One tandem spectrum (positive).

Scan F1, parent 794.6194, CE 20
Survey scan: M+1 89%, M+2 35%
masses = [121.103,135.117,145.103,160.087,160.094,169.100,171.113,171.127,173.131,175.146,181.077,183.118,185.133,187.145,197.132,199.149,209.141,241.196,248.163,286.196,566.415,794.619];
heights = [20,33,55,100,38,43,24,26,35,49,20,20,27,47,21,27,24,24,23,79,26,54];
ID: Small ions: 135.117 C10H15+. It comes off at 402 s.

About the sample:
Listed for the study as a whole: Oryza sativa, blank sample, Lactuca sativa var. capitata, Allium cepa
Acquired on: Waters Xevo G2 Q-Tof
Sample metadata: tissue: fruit storage parenchyma(fruit flesh); organism: Cucurbita maxima
Title: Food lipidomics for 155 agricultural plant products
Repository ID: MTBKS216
